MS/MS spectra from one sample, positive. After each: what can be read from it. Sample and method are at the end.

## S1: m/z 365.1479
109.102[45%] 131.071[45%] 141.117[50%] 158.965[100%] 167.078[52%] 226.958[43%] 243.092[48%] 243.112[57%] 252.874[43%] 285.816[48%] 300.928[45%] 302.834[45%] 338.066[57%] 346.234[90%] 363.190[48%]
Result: Tentative composition C19H22N2NaO4+. This ion alone may not settle the call. Observed at 575 s.

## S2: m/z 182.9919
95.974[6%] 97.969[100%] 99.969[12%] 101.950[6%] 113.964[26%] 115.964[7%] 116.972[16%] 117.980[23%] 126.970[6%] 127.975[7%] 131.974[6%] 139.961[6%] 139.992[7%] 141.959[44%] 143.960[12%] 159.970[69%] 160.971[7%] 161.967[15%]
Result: Reads as inorganic or metal-containing ion. Observed at 596 s.

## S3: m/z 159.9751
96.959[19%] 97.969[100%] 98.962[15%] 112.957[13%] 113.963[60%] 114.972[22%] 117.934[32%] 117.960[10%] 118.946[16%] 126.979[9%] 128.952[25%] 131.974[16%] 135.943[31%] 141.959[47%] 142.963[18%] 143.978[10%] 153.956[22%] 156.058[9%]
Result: Reads as inorganic or metal-containing ion. Observed at 598 s.

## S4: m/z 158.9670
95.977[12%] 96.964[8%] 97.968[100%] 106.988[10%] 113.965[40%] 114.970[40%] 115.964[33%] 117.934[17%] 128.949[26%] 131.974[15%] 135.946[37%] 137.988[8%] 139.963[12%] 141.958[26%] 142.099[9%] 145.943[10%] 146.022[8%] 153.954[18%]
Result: Reads as inorganic or metal-containing ion. This scan alone may not settle the call. Observed at 600 s.

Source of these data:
Organism or sample type: Homo sapiens
MS platform: maXis
Material: skin swab
Dataset: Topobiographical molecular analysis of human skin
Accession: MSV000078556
